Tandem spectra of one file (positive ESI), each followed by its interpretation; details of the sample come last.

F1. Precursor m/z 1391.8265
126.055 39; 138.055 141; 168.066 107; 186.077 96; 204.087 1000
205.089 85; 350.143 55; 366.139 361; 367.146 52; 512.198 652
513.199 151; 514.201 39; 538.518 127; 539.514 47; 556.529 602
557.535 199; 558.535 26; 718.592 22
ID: Tentatively Fuc-GA1 t18:0/16:0, CCCCCCCCCCCCCCCC(=O)NC(COC1OC(CO)C(OC2OC(CO)C(OC3OC(CO)C(O)C(OC4OC(CO)C(O)C(O)C4OC4OC(C)C(O)C(O)C4O)C3NC(C)=O)C(O)C2O)C(O)C1O)C(O)C(O)CCCCCCCCCCCCCC or a related isomer (C66H122N2O28, [M+H]+). Likely class: Sphingolipids. Retention time: 9.5 min.
Assigned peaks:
  512.198 = C20H34NO14+
  366.139 = C14H24NO10+
  204.087 = C8H14NO5+
  186.077 = C8H12NO4+
  168.066 = C8H10NO3+
  138.055 = C7H8NO2+
Candidates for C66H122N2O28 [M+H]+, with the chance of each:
  Fuc-GA1 t18:0/16:0, CCCCCCCCCCCCCCCC(=O)NC(COC1OC(CO)C(OC2OC(CO)C(OC3OC(CO)C(O)C(OC4OC(CO)C(O)C(O)C4OC4OC(C)C(O)C(O)C4O)C3NC(C)=O)C(O)C2O)C(O)C1O)C(O)C(O)CCCCCCCCCCCCCC 18%
  other 82%

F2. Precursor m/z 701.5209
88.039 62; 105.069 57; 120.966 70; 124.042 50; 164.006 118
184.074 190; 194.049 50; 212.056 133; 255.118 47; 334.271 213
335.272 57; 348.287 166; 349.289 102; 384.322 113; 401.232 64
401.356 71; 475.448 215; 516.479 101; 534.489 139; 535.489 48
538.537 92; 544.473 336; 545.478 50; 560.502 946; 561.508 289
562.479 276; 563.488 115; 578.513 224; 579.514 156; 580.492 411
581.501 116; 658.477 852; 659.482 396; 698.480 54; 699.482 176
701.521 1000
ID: Ion formula probably C36H75N2NaO7P+. Likely class: Organic phosphoric acids and derivatives. This ion alone may not settle the call. Retention time: 9.6 min.
Assigned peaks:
  701.521 = precursor
  658.477 = C34H70NNaO7P+ loss of C2H5N
  581.501 = C31H70N2O5P+
  579.514 = C33H72O5P+
  578.513 = C34H69NNaO4+
  562.479 = C33H65NNaO4+
  560.502 = C34H67NNaO3+
  544.473 = C35H62NO3+
  534.489 = C34H64NO3+
  516.479 = C34H62NO2+
  349.289 = C26H37+
  348.287 = C20H39NNaO2+
  334.271 = C19H37NNaO2+
  105.069 = C8H9+
  88.039 = C3H6NO2+

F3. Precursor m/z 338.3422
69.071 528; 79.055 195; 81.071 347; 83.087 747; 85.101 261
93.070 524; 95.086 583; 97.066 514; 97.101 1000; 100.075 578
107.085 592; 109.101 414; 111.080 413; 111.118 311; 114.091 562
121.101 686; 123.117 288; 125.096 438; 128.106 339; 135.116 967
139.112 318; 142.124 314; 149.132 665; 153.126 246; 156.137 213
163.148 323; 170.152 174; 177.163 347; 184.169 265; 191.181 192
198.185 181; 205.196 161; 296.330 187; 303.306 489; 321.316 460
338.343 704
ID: Likely formula C22H43NO ([M+H]+, ion C22H44NO+). Likely class: Fatty Acyls. Retention time: 9.7 min.
Assigned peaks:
  338.343 = precursor
  321.316 = C22H41O+ loss of NH3
  296.330 = C20H42N+ loss of C2H2O
  198.185 = C12H24NO+
  184.169 = C11H22NO+
  177.163 = C13H21+
  163.148 = C12H19+
  156.137 = C9H18NO+
  149.132 = C11H17+
  142.124 = C8H16NO+
  139.112 = C9H15O+
  135.116 = C10H15+
  125.096 = C8H13O+
  123.117 = C9H15+
  121.101 = C9H13+
  114.091 = C6H12NO+
  111.118 = C8H15+
  111.080 = C7H11O+
  109.101 = C8H13+
  107.085 = C8H11+
  100.075 = C5H10NO+
  97.101 = C7H13+
  97.066 = C6H9O+
  95.086 = C7H11+
  93.070 = C7H9+
  85.101 = C6H13+
  81.071 = C6H9+
  79.055 = C6H7+
  69.071 = C5H9+

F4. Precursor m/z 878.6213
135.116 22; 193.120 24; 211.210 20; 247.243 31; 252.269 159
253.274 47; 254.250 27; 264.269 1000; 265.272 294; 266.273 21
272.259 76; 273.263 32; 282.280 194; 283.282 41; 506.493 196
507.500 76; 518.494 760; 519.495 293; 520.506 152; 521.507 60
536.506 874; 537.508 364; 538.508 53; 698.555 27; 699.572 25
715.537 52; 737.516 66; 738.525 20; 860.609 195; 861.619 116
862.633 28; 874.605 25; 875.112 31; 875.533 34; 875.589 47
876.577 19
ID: Tentatively the lipid Hex2Cer 34:1;O3 (C46H87NO14, [M+H]+). Retention time: 9.9 min.
Assigned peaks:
  861.619 = C46H87NO13+•
  860.609 = C46H86NO13+ loss of H2O
  715.537 = C40H75O10+
  536.506 = C34H66NO3+
  518.494 = C34H64NO2+
  506.493 = C33H64NO2+
  282.280 = C18H36NO+
  272.259 = C16H34NO2+
  264.269 = C18H34N+
  252.269 = C17H34N+

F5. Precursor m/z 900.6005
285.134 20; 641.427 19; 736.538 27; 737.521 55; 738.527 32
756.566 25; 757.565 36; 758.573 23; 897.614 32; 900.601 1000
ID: Tentatively the lipid Hex2Cer 34:1;O3 (C46H87NO14, [M+Na]+). This ion alone may not settle the call. Retention time: 9.9 min.
Assigned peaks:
  900.601 = precursor
  757.565 = C39H81O13+
  641.427 = C35H61O10+
  285.134 = C14H21O6+

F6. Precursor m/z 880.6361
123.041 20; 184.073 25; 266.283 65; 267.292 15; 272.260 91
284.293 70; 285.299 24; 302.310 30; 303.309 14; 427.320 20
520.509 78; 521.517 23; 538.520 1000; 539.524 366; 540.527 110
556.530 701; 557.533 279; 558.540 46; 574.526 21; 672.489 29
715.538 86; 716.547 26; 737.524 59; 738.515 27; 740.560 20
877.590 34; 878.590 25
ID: Ion formula probably C46H90NO14+. This ion alone may not settle the call. Retention time: 10.1 min.
Assigned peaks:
  556.530 = C34H70NO4+
  538.520 = C34H68NO3+
  520.509 = C34H66NO2+

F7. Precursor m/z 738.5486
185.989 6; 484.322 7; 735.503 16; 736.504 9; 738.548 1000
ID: The ion is C40H77NNaO9+. This ion alone may not settle the call. Retention time: 10.2 min.

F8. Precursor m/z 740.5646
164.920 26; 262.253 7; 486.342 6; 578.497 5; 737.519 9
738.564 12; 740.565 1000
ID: The ion is C40H79NNaO9+. This ion alone may not settle the call. Retention time: 10.5 min.

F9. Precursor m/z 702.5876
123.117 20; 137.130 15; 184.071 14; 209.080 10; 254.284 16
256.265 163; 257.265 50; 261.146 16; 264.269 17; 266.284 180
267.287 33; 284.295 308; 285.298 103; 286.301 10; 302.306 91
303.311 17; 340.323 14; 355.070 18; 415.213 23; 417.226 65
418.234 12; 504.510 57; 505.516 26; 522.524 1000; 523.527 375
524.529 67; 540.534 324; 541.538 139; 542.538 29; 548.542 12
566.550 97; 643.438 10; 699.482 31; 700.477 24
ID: Tentatively the lipid HexCer 34:0;O2 (C40H79NO8, [M+H]+). Retention time: 10.6 min.
Assigned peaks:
  566.550 = C36H72NO3+
  540.534 = C34H70NO3+
  522.524 = C34H68NO2+
  302.306 = C18H40NO2+
  284.295 = C18H38NO+
  266.284 = C18H36N+
  256.265 = C16H34NO+

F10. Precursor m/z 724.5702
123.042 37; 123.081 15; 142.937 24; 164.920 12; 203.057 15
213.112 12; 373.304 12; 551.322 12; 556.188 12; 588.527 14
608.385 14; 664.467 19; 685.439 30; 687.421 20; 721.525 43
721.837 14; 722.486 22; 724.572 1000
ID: The ion is C40H79NNaO8+. This ion alone may not settle the call. Retention time: 10.6 min.

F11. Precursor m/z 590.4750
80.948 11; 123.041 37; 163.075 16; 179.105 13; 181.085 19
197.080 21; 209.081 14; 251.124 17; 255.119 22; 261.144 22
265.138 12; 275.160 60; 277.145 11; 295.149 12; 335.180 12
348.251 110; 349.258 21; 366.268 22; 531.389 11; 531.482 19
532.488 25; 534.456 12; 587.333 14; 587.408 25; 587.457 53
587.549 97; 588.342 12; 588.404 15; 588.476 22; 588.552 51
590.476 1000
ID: The ion is C34H65NNaO5+. This ion alone may not settle the call. Retention time: 11.2 min.

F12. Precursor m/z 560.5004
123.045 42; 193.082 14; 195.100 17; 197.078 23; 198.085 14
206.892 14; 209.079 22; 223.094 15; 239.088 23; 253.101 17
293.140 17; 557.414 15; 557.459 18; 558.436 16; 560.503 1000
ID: The ion is C34H67NNaO3+. This ion alone may not settle the call. Retention time: 11.4 min.

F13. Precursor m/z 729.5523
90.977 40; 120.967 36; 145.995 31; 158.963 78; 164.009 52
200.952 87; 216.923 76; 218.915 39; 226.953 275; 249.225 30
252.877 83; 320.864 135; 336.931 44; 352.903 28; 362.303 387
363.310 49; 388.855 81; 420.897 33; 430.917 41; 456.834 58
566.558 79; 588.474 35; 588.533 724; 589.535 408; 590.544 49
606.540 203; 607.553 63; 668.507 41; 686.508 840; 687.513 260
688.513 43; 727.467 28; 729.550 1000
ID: Likely the lipid PE-Cer 36:0;O3 (C38H79N2O7P, [M+Na]+). Retention time: 13.2 min.
Assigned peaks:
  729.550 = precursor
  686.508 = C36H74NNaO7P+ loss of C2H5N
  607.553 = C34H76N2O4P+
  588.533 = C36H71NNaO3+
  362.303 = C21H41NNaO2+
  164.009 = C2H8NNaO4P+

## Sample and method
Source: Homo sapiens
Instrument: maXis
Preparation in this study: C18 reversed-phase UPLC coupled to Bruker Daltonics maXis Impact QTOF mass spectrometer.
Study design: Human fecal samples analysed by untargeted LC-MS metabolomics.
Run details: material: feces; method: C18 reversed-phase UPLC, Bruker maXis Impact QTOF
Title: ONR - Human- QTOF
Accession: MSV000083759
